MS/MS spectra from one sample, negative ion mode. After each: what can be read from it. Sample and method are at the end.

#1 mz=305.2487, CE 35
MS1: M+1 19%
- 59.014 (26) (C2H3O2-)
- 79.957 (16)
- 261.258 (14) (C19H33- (CO2 lost))
- 287.237 (8) (C20H31O- (H2O lost))
- 305.248 (999) (C20H33O2- (precursor))
-> Ion C20H33O2-, likely [M-H]- of C20H34O2; structure open. Class: Fatty Acyls. It comes off at 57 s.

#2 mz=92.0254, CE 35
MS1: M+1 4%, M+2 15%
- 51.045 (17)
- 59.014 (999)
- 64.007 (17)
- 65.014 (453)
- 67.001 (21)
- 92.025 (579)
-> Ion C4H2N3-, likely [M-H]- of C4H3N3; structure open. It comes off at 277 s.

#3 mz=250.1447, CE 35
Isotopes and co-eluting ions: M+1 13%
- 59.014 (14) (C2H3O2- (C12H17NO lost))
- 61.988 (34)
- 90.936 (10)
- 91.894 (11)
- 106.990 (11)
- 130.943 (33)
- 132.050 (11)
- 134.055 (12)
- 205.122 (12) (C13H17O2- (CH3NO lost))
- 234.113 (19) (C13H16NO3- (CH4 lost))
- 235.121 (19) (C13H17NO3-•)
- 250.144 (999) (C14H20NO3- (precursor))
-> Tentative composition C14H20NO3-. It comes off at 224 s.

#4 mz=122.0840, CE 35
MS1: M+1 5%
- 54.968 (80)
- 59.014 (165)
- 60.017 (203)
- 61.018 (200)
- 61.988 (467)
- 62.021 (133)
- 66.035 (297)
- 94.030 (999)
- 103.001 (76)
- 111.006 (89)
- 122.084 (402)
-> By mass alone: 66.035 C4H4N-. It comes off at 280 s.

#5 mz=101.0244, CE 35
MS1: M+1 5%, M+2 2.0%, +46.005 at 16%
- 53.038 (92)
- 54.891 (86)
- 57.034 (999) (C3H5O- (CO2 lost))
- 58.030 (103)
- 59.013 (284) (C2H3O2- (C2H2O lost))
- 60.017 (177)
- 73.041 (181)
- 75.089 (101)
- 101.024 (424) (C4H5O3- (precursor))
-> Tentative composition C4H5O3-. This spectrum alone may not be enough to confirm it. It comes off at 698 s.

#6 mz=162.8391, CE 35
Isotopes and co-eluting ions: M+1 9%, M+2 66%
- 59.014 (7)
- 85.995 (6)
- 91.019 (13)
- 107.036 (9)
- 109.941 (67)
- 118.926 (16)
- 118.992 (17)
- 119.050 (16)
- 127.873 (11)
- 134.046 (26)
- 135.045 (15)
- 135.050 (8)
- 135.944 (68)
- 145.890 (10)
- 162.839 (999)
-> Unknown. It comes off at 309 s.

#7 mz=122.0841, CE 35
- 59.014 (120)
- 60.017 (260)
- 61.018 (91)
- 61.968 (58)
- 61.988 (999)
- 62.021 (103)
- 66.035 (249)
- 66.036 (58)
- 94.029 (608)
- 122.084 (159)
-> By mass alone: 66.035 C4H4N-. It comes off at 200 s.

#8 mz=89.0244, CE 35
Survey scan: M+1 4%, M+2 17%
- 50.715 (53)
- 54.536 (29)
- 55.883 (27)
- 59.014 (218) (C2H3O2- (CH2O lost))
- 67.847 (26)
- 70.460 (26)
- 71.014 (39) (C3H3O2- (H2O lost))
- 76.504 (31)
- 76.868 (26)
- 83.630 (28)
- 89.024 (999) (C3H5O3- (precursor))
-> Ion C3H5O3-, likely [M-H]- of C3H6O3; structure open. Class: Organooxygen compounds. It comes off at 490 s.
Possible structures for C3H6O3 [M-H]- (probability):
Glyceraldehyde, O=CC(O)CO: 18%
3-hydroxypropionic acid, O=C(O)CCO: 16%
Lactic acid, CC(O)C(=O)O: 5%
none of these: 61%

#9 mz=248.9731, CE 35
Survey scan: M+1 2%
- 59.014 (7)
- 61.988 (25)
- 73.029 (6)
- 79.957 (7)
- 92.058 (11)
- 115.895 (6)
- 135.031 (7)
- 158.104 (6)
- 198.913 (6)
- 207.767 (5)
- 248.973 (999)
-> Unassigned. It comes off at 206 s.

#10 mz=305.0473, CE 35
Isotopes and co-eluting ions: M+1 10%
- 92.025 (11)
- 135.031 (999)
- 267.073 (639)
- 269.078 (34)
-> [M+Cl]- of C10H12N4O5, probably Inosine, O=c1nc[nH]c2c1ncn2C1OC(CO)C(O)C1O. The selected precursor is its M+2 isotope peak. It comes off at 326 s.

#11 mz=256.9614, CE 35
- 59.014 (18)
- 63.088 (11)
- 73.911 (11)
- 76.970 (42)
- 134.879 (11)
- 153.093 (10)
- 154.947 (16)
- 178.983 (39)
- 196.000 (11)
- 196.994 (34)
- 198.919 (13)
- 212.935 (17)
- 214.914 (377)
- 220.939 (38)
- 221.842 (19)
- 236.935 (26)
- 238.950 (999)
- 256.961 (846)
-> Likely inorganic or metal-containing ion. It comes off at 760 s.

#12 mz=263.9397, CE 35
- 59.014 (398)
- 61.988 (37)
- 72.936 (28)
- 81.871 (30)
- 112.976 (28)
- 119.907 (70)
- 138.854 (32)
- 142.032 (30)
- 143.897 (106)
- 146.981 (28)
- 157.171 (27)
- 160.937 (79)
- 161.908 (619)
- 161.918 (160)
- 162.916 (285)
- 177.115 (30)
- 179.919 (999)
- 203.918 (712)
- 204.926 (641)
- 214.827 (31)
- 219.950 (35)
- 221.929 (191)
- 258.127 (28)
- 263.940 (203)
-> Likely inorganic or metal-containing ion. It comes off at 71 s.

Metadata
Species: Homo sapiens
Instrument: Thermo Orbitrap Fusion Lumos Tribrid
Preparation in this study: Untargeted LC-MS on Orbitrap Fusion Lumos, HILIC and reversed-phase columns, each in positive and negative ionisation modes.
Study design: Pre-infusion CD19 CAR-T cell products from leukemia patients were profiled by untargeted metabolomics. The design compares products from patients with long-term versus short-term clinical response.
Sample: material: pre-infusion CD19 CAR-T cells; method: HILIC negative mode; clinical group: leukemia; sample source: CAR-T cells
Project: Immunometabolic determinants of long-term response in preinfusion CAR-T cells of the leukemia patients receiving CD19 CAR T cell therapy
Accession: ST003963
